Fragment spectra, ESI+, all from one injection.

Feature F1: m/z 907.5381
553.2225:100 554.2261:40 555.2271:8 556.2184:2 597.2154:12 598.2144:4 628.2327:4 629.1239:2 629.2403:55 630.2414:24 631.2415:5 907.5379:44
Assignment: Tentative composition C55H72N4NaO6+. Estimated probability 0.51. Observed at 13.0 min.
Ranked candidates for C55H72N4O6 [M+Na]+: Pheophytin-b, C=Cc1c(C)c2cc3nc(c4c5[nH]c(cc6nc(cc1[nH]2)C(C=O)=C6CC)c(C)c5C(=O)C4C(=O)OC)C(CCC(=O)OCC=C(C)CCCC(C)CCCC(C)CCCC(C)C)C3C (0.12); something else (0.88)

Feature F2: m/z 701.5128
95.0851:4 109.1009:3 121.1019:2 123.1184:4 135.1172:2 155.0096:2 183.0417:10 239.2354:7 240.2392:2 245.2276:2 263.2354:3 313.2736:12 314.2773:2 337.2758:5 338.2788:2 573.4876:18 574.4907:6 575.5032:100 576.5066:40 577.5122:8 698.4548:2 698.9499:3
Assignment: Tentatively 1-palmitoyl-2-linoleoyl-glycero-3-phosphoethanol, CCCCCC=CCC=CCCCCCCCC(=O)OC(COC(=O)CCCCCCCCCCCCCCC)COP(=O)(O)OCC or a related isomer (C39H73O8P, [M+H]+). Estimated probability 0.56. Observed at 11.5 min.
Ranked candidates for C39H73O8P [M+H]+: 1-palmitoyl-2-linoleoyl-glycero-3-phosphoethanol, CCCCCC=CCC=CCCCCCCCC(=O)OC(COC(=O)CCCCCCCCCCCCCCC)COP(=O)(O)OCC (0.56); CCCCCC=CCC=CCCCCCCCC(=O)OCC(COP(=O)(O)OCC)OC(=O)CCCCCCCCCCCCCCC (0.13); CCCCCC=CCC=CCCCCCCCC(=O)OC(COC(=O)C(C)CCCCCCCCCCCCC)COP(=O)(O)OCC (0.03); something else (0.28)
Peak assignments: 183.0417 C5H12O5P+; 313.2736 C19H37O3+; 573.4876 C37H65O4+; 575.5032 C37H67O4+

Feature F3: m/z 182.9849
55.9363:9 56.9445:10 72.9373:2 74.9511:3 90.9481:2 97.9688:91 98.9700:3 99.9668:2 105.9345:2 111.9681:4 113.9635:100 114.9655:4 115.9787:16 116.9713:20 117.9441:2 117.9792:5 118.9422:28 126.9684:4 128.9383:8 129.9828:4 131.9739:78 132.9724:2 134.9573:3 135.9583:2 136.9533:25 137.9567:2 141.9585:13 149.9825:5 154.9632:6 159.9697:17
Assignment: Reads as inorganic or metal-containing ion. Estimated probability 0.80. Observed at 13.5 min.

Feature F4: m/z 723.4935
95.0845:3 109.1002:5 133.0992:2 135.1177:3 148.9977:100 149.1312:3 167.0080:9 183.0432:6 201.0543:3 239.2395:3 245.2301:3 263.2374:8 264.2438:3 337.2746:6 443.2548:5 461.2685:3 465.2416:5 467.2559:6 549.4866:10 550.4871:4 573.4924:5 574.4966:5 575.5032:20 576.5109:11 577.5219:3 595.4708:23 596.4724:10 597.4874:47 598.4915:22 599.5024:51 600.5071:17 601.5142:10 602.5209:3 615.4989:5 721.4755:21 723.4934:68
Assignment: Composition C41H72O8P+; not identified further. This scan alone may not settle the call. Observed at 13.1 min.

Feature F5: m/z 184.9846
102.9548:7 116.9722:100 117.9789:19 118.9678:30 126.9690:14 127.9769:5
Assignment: Reads as inorganic or metal-containing ion. Estimated probability 0.80. Observed at 12.5 min.

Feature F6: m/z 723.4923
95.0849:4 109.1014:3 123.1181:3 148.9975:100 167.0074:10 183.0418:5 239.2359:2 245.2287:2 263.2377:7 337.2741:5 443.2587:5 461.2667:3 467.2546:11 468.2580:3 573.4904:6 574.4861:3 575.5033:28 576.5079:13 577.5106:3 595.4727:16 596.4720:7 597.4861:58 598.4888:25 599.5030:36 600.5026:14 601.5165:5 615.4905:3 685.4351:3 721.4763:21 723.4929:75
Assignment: Tentatively CCCCCC=CCC=CCCCCCCCC(=O)OCC(COP(=O)(O)OCC)OC(=O)CCCCCCCCCCCCCCC or a related isomer (C39H73O8P, [M+Na]+). Class: Glycerophospholipids. Estimated probability 0.53. Observed at 12.0 min.
Ranked candidates for C39H73O8P [M+Na]+: 1-palmitoyl-2-linoleoyl-glycero-3-phosphoethanol, CCCCCC=CCC=CCCCCCCCC(=O)OC(COC(=O)CCCCCCCCCCCCCCC)COP(=O)(O)OCC (0.30); CCCCCC=CCC=CCCCCCCCC(=O)OCC(COP(=O)(O)OCC)OC(=O)CCCCCCCCCCCCCCC (0.20); CCCCCC=CCC=CCCCCCCCC(=O)OC(COC(=O)C(C)CCCCCCCCCCCCC)COP(=O)(O)OCC (0.04); something else (0.46)
Peak assignments: 148.9975 C2H7NaO4P+; 167.0074 C2H9NaO5P+; 263.2377 C18H31O+; 337.2741 C21H37O3+; 467.2546 C23H41NaO6P+; 599.5030 C37H68NaO4+; 601.5165 C37H70NaO4+; 723.4929 C39H73NaO8P+ precursor

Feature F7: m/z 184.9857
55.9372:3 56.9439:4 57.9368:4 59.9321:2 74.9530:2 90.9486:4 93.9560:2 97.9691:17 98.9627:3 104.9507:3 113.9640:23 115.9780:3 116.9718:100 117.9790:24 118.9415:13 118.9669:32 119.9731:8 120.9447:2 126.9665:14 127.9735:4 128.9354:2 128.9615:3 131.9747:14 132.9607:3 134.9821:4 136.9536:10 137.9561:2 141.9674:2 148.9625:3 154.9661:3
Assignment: Reads as inorganic or metal-containing ion. Estimated probability 0.80. Observed at 13.3 min.

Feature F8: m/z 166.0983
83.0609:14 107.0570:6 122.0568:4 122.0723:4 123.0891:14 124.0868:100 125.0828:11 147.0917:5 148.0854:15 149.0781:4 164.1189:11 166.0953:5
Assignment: Tentative composition C8H12N3O+. This scan alone may not settle the call. Estimated probability 0.68. Observed at 13.1 min.
Peak assignments: 83.0609 C4H7N2+; 124.0868 C6H10N3+

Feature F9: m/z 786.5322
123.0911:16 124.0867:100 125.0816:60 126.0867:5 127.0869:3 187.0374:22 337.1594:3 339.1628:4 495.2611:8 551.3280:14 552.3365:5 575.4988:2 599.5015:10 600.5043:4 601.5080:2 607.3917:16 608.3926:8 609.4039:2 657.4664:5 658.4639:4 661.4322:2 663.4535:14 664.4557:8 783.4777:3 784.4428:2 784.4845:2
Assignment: Fragments with one fitting formula: 125.0816 C5H9N4+, 124.0867 C6H10N3+, 123.0911 C7H11N2+. Observed at 11.9 min.

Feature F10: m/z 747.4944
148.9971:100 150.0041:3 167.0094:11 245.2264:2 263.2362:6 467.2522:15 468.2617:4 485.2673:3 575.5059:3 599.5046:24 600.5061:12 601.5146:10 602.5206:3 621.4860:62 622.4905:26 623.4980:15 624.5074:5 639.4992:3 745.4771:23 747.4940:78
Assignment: Tentatively CCCCCC=CCC=CCCCCCCCC(=O)OCC(COP(=O)(O)OCC)OC(=O)CCCCCCCC=CCC=CCCCCC or a related isomer (C41H73O8P, [M+Na]+). Class: Glycerophospholipids. Estimated probability 0.52. Observed at 11.9 min.
Ranked candidates for C41H73O8P [M+Na]+: CCCCCC=CCC=CCCCCCCCC(=O)OCC(COP(=O)(O)OCC)OC(=O)CCCCCCCC=CCC=CCCCCC (0.52); CCCC=CCC=CCCCCCCCC(=O)OCC(COP(=O)(O)OCC)OC(=O)CCCCCCCCCC=CCC=CCCCCC (0.07); CCCCC=CCC=CCCCCCCCC(=O)OCC(COP(=O)(O)OCC)OC(=O)CCCCCCCC=CCC=CCCCCCC (0.03); something else (0.38)
Peak assignments: 148.9971 C2H7NaO4P+; 263.2362 C18H31O+; 467.2522 C23H41NaO6P+; 599.5046 C39H67O4+; 601.5146 C37H70NaO4+; 747.4940 C41H73NaO8P+ precursor

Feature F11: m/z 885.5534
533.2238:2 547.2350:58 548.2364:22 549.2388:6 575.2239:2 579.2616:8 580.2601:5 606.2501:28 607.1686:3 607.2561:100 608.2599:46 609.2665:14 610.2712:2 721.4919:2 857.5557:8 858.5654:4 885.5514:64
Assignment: Ion C55H73N4O6+, likely [M+H]+ of C55H72N4O6; structure open. Class: Tetrapyrroles and derivatives. Estimated probability 0.90. Observed at 13.0 min.
Ranked candidates for C55H72N4O6 [M+H]+: C=CC1=C(C)C2=NC1=CC1=NC(=C(CC)C1=CO)C=c1[nH]c3c(c1C)C(=O)C(C(=O)OC)C=3C1=NC(=C2)C(C)C1CCC(=O)OCC=C(C)CCCC(C)CCCC(C)CCCC(C)C (0.30); C=CC1=C(C)C2=NC1=CC1=NC(=CC3=NC4=C(C5=NC(=C2)C(C)C5CCC(=O)OCC=C(C)CCCC(C)CCCC(C)CCCC(C)C)C(O)(C(=O)OC)C(=O)C4=C3C)C(CC)=C1C (0.07); C=CC1=C2C=C3N=C(C=c4[nH]c5c(c4C)C(=O)C(C(=O)OC)C=5C4=NC(=CC(=N2)C1=CO)C(C)C4CCC(=O)OCC=C(C)CCCC(C)CCCC(C)CCCC(C)C)C(CC)=C3C (0.04); something else (0.59)
Peak assignments: 547.2350 C33H31N4O4+; 607.2561 C35H35N4O6+; 857.5557 C54H73N4O5+; 885.5514 C55H73N4O6+ precursor

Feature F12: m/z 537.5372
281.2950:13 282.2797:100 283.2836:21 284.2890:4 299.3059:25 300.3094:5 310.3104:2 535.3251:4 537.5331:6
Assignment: Tentatively N-[2-(hexadecanoylamino)ethyl]hexadecanamide, CCCCCCCCCCCCCCCC(=O)NCCNC(=O)CCCCCCCCCCCCCCC or a related isomer (C34H68N2O2, [M+H]+). Class: Fatty Acyls. Estimated probability 0.68. Observed at 12.0 min.
Ranked candidates for C34H68N2O2 [M+H]+: N-[2-(hexadecanoylamino)ethyl]hexadecanamide, CCCCCCCCCCCCCCCC(=O)NCCNC(=O)CCCCCCCCCCCCCCC (0.68); something else (0.32)
Peak assignments: 281.2950 C18H37N2+; 282.2797 C18H36NO+; 299.3059 C18H39N2O+; 537.5331 C34H69N2O2+ precursor

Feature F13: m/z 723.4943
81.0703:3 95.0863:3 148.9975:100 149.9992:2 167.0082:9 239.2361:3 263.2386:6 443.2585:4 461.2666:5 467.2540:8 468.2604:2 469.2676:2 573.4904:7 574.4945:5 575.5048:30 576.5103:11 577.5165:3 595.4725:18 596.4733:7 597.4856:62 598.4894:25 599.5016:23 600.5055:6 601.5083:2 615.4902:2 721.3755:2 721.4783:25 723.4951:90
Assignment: Tentatively CCCCCC=CCC=CCCCCCCCC(=O)OCC(COP(=O)(O)OCC)OC(=O)CCCCCCCCCCCCCCC or a related isomer (C39H73O8P, [M+Na]+). Estimated probability 0.53. Observed at 12.6 min.
Ranked candidates for C39H73O8P [M+Na]+: 1-palmitoyl-2-linoleoyl-glycero-3-phosphoethanol, CCCCCC=CCC=CCCCCCCCC(=O)OC(COC(=O)CCCCCCCCCCCCCCC)COP(=O)(O)OCC (0.30); CCCCCC=CCC=CCCCCCCCC(=O)OCC(COP(=O)(O)OCC)OC(=O)CCCCCCCCCCCCCCC (0.20); CCCCCC=CCC=CCCCCCCCC(=O)OC(COC(=O)C(C)CCCCCCCCCCCCC)COP(=O)(O)OCC (0.04); something else (0.46)
Peak assignments: 148.9975 C2H7NaO4P+; 167.0082 C2H9NaO5P+; 461.2666 C23H42O7P+; 467.2540 C23H41NaO6P+; 575.5048 C37H67O4+; 599.5016 C37H68NaO4+; 723.4951 C39H73NaO8P+ precursor

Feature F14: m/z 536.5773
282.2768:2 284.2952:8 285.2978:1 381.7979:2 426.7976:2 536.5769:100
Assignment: Tentative composition C36H74NO+. Estimated probability 0.70. Observed at 11.7 min.
Ranked candidates for C36H73NO [M+H]+: N-octadecyloctadecanamide, CCCCCCCCCCCCCCCCCCNC(=O)CCCCCCCCCCCCCCCCC (0.46); 16-methyl-N-(16-methylheptadecyl)heptadecanamide, CC(C)CCCCCCCCCCCCCCCNC(=O)CCCCCCCCCCCCCCC(C)C (0.03); something else (0.51)
Peak assignments: 284.2952 C18H38NO+; 536.5769 C36H74NO+ precursor

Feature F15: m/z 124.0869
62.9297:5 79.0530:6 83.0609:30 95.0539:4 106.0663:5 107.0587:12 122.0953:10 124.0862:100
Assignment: Composition C6H10N3+; not identified further. This scan alone may not settle the call. Observed at 13.2 min.

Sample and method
Source given for the study: food metagenome
Mass spectrometer: maXis
Preparation in this study: Standard ethanol extraction; C18 reversed-phase UHPLC; Bruker maXis Impact Q-TOF, positive polarity LC-MS/MS.
Sample metadata: material: dill leaves; method: C18 RP-UHPLC, positive mode LC-MS/MS, Bruker maXis Impact; extract: ethanol
Title: GFOP - Food - Plate2 fruit vegetable
MassIVE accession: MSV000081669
